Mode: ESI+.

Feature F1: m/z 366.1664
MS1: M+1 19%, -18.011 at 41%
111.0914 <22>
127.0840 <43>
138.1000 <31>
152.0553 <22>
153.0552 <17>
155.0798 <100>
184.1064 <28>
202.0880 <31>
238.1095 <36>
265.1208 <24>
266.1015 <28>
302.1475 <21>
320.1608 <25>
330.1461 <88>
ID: Losses from the precursor: 2 H2O to 330.1461, CH2O2 to 320.1608. Fragments with one fitting formula: 155.0798 C7H11N2O2+. Elutes at 16.5 min. Energy setting: 27.

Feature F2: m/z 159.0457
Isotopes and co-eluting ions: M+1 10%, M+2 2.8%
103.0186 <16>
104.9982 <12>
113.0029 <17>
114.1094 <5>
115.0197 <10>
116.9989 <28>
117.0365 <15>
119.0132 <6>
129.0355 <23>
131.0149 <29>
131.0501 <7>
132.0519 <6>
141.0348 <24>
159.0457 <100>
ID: Candidate ion formulas, none certain: C7H11O2S+ (30% of fragment height). Losses from the precursor: H2O to 141.0348, C2H4 to 131.0149, CH2O to 129.0355, C3H6 to 116.9989. Elutes at 16.5 min. Energy setting: 10.

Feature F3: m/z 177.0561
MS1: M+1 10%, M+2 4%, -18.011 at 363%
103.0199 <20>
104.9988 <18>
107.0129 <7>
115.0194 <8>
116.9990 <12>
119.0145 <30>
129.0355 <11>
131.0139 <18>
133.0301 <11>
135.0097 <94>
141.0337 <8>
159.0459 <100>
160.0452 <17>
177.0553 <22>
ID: Likely aluminium adduct ion: AlC5H12NO4+. Estimated probability 0.73. Elutes at 16.5 min. Energy setting: 11.7.

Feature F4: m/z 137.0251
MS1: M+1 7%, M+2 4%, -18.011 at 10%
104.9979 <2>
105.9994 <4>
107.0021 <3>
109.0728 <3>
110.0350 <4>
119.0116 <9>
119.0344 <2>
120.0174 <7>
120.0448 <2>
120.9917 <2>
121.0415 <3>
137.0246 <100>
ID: Ion formula probably C4H9O3S+. This scan alone may not settle the call. Elutes at 16.5 min. Energy setting: 8.5.

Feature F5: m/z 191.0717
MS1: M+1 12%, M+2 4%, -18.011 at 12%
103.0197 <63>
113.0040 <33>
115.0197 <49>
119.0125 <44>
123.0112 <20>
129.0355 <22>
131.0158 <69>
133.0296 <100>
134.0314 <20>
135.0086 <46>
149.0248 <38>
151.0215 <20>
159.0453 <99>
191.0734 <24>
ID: Losses from the precursor: CH4O to 159.0453, C3H6 to 149.0248, C4H8 to 135.0086. Elutes at 16.5 min. Energy setting: 13.

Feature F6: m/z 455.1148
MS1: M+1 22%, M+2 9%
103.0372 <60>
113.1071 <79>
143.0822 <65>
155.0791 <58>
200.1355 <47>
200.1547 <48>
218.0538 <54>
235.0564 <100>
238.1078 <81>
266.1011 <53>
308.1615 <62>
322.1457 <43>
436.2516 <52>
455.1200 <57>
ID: Unassigned. Elutes at 16.5 min. Energy setting: 34.

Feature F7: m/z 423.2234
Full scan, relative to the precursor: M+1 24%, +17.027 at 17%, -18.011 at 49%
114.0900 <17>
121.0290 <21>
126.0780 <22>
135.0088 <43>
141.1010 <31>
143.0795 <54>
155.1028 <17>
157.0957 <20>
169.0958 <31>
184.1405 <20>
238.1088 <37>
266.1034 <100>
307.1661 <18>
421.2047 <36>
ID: Fragments with one fitting formula: 169.0958 C8H13N2O2+, 157.0957 C7H13N2O2+, 141.1010 C7H13N2O+, 114.0900 C6H12NO+. Elutes at 16.5 min. Energy setting: 31.

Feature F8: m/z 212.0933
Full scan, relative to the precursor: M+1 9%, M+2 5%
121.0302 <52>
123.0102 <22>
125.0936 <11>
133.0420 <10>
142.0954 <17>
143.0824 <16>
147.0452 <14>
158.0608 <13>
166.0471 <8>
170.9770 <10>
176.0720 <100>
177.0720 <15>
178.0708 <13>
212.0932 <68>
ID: Candidate ion formulas, none certain: C7H18NO4S+ (33% of fragment height). Losses from the precursor: 2 H2O to 176.0720, 3 H2O to 158.0608, C3H9NO2 to 121.0302. Elutes at 16.6 min. Energy setting: 14.5.

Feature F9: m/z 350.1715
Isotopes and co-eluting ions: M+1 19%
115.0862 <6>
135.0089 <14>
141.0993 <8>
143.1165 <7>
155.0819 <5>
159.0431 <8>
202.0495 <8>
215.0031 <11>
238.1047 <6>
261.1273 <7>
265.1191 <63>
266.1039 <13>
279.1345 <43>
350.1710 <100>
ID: Fragments with one fitting formula: 143.1165 C7H15N2O+. Elutes at 16.6 min. Energy setting: 26.

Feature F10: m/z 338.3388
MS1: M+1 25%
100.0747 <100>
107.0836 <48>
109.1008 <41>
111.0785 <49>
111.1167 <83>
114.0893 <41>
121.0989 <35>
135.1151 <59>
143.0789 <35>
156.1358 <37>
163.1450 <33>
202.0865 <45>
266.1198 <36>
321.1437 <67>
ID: Composition C22H44NO+; not identified further. This scan alone may not settle the call. Much of the strong signal is not assigned to this ion. Elutes at 16.6 min. Energy setting: 24.6.

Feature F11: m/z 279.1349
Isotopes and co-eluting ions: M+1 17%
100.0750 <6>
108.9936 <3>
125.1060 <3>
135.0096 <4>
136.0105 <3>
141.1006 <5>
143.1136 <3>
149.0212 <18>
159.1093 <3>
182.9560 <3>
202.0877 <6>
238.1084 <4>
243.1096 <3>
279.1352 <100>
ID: Fragments with one fitting formula: 141.1006 C7H13N2O+, 125.1060 C7H13N2+, 100.0750 C5H10NO+. Elutes at 16.6 min. Energy setting: 20.

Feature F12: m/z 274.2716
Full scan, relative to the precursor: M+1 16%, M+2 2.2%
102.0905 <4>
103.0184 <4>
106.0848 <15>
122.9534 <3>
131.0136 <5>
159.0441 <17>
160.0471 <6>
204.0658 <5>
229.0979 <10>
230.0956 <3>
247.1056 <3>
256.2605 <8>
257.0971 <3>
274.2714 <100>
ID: Likely formula C16H35NO2 ([M+H]+, ion C16H36NO2+). Elutes at 16.6 min. Energy setting: 19.

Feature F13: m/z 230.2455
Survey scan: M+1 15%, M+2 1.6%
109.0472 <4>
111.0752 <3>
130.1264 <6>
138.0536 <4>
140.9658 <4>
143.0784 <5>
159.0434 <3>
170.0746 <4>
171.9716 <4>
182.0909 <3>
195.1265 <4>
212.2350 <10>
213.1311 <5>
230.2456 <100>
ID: Ion formula probably C14H32NO+. May be an in-source fragment. Elutes at 16.6 min. Energy setting: 16.

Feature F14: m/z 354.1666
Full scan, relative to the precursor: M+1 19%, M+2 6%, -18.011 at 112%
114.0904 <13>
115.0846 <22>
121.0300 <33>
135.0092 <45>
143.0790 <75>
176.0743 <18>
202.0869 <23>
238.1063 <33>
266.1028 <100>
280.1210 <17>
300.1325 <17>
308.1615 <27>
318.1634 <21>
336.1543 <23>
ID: Losses from the precursor: H2O to 336.1543, CH2O2 to 308.1615. Fragments with one fitting formula: 114.0904 C6H12NO+. Elutes at 16.6 min. Energy setting: 26.

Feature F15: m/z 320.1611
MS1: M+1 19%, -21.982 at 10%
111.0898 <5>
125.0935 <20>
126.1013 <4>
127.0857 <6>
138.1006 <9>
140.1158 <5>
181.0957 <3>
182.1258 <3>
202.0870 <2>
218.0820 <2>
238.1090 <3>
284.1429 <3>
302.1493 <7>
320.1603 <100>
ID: Losses from the precursor: H2O to 302.1493. Fragments with one fitting formula: 127.0857 C6H11N2O+, 126.1013 C6H12N3+. Elutes at 16.6 min. Energy setting: 23.

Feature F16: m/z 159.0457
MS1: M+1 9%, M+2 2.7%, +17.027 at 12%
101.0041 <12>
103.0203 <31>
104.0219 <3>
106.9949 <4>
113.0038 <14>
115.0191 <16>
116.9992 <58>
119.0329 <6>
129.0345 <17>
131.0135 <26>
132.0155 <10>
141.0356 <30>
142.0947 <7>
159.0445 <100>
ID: Candidate ion formulas, none certain: C7H11O2S+ (40% of fragment height). Under C7H11O2S+: peaks explained: 141.0356 C7H9OS+, 129.0345 C6H9OS+, 116.9992 C4H5O2S+, 115.0191 C5H7OS+, 113.0038 C5H5OS+, 103.0203 C4H7OS+, 101.0041 C4H5OS+. Losses from the precursor: H2O to 141.0356, C2H4 to 131.0135, CH2O to 129.0345, C3H6 to 116.9992. Elutes at 16.7 min. Energy setting: 10.

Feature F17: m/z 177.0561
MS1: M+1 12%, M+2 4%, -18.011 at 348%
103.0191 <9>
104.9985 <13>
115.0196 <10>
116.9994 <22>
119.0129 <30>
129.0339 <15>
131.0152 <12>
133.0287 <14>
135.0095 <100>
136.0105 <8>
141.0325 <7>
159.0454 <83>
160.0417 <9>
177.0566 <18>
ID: Likely aluminium adduct ion: AlC5H12NO4+. Estimated probability 0.73. Elutes at 16.7 min. Energy setting: 11.7.

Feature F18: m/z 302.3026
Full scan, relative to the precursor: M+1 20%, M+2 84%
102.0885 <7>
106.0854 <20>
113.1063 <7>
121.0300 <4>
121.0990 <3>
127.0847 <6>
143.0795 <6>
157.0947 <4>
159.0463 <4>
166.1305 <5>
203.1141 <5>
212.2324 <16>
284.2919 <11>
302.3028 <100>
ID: Ion formula probably C18H40NO2+. Elutes at 16.7 min. Energy setting: 22.

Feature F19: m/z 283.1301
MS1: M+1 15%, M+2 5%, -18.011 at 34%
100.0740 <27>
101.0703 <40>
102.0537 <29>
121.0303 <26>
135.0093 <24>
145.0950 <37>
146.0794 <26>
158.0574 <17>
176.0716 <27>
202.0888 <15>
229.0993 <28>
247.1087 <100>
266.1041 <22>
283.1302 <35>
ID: Likely formula C10H22N2O5S ([M+H]+, ion C10H23N2O5S+). Estimated probability 0.75. Elutes at 16.7 min. Energy setting: 20.
Peaks:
m/z 100.0740 C5H10NO+
m/z 101.0703 C4H9N2O+
m/z 102.0537 C4H8NO2+
m/z 121.0303 C4H9O2S+
m/z 135.0093 C4H7O3S+
m/z 145.0950 C6H13N2O2+
m/z 146.0794 C6H12NO3+
m/z 176.0716 C7H14NO2S+
m/z 247.1087 C10H19N2O3S+ loss of 2 H2O
m/z 283.1302 C10H23N2O5S+ precursor

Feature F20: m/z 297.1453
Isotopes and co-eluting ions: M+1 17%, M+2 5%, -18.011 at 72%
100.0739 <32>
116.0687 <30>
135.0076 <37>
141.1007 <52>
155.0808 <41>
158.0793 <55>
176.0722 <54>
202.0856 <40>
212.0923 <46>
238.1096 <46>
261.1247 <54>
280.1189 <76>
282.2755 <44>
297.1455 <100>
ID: Candidate ion formulas, none certain: C11H25N2O5S+ (32% of fragment height). Losses from the precursor: NH3 to 280.1189, 2 H2O to 261.1247. Fragments with one fitting formula: 141.1007 C7H13N2O+. Elutes at 16.7 min. Energy setting: 21.

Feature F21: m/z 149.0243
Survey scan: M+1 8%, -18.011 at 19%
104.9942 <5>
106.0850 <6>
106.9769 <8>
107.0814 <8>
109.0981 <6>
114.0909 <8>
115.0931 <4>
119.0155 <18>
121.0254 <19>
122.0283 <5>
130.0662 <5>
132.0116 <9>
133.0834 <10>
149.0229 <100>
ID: Losses from the precursor: C3H6 to 106.9769. Elutes at 16.7 min. Energy setting: 9.

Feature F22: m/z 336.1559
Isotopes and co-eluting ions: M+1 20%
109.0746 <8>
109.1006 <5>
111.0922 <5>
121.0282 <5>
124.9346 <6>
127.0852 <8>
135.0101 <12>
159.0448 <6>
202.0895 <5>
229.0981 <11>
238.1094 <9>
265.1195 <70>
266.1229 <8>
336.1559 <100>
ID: Candidate ion formulas, none certain: C13H26N3O5S+ (46% of fragment height). Fragments with one fitting formula: 127.0852 C6H11N2O+, 109.0746 C6H9N2+. Elutes at 16.7 min. Energy setting: 24.

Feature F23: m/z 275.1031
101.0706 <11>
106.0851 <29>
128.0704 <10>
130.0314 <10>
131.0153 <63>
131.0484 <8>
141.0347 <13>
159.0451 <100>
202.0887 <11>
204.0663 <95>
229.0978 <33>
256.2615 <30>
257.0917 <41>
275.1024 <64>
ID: Losses from the precursor: H2O to 257.0917, CH2O2 to 229.0978. Fragments with one fitting formula: 106.0851 C4H12NO2+. Elutes at 16.8 min. Energy setting: 20.

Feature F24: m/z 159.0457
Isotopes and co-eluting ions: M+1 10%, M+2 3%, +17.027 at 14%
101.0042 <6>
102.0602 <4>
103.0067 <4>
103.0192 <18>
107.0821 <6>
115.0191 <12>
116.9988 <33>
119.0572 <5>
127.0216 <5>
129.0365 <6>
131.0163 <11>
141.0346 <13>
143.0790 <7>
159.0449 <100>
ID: Losses from the precursor: H2O to 141.0346, C3H6 to 116.9988. Elutes at 16.8 min. Energy setting: 10.

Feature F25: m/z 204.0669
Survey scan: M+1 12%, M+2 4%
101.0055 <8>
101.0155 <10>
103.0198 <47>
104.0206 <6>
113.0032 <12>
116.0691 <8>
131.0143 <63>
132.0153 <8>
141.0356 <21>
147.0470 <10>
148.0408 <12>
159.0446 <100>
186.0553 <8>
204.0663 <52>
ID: Losses from the precursor: CH3NO to 159.0446, C3H9NO2 to 113.0032. Fragments with one fitting formula: 116.0691 C5H10NO2+. Elutes at 16.8 min. Energy setting: 14.

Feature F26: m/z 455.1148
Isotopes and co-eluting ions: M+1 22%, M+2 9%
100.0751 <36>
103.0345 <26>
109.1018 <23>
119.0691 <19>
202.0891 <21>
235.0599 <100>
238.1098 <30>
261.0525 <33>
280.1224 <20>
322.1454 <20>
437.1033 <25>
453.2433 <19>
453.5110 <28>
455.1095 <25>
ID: Losses from the precursor: H2O to 437.1033. Fragments with one fitting formula: 119.0691 C5H11O3+, 100.0751 C5H10NO+. Elutes at 16.9 min. Energy setting: 34.

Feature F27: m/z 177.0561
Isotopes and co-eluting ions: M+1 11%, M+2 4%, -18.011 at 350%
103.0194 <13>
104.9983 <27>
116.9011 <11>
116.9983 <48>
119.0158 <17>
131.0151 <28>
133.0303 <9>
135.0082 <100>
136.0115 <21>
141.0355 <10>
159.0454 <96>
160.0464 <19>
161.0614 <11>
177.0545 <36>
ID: Likely aluminium adduct ion: AlC5H12NO4+. Estimated probability 0.73. Elutes at 16.9 min. Energy setting: 11.7.

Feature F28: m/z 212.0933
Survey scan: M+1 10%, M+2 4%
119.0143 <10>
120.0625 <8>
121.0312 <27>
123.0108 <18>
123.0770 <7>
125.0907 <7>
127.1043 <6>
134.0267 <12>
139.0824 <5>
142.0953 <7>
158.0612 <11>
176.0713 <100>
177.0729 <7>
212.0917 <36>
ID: Losses from the precursor: 2 H2O to 176.0713, 3 H2O to 158.0612, C3H9NO2 to 121.0312. Elutes at 16.9 min. Energy setting: 14.5.

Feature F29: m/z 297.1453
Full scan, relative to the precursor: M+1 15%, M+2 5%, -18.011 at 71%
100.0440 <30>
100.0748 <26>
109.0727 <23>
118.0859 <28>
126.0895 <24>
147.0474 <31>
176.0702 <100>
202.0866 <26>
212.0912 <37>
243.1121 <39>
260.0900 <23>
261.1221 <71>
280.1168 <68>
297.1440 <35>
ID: Fragments with one fitting formula: 100.0748 C5H10NO+. Elutes at 16.9 min. Energy setting: 21.

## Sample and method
Organism or sample type: Homo sapiens
Acquired on: Agilent 6550 QTOF
Material: follicular fluid
Method: HILIC positive mode
Run details: fertility status: Control; sample source: Follicular fluid
Title: Dysregulated Follicular Fluid Metabolism in Women with Unexplained Infertility
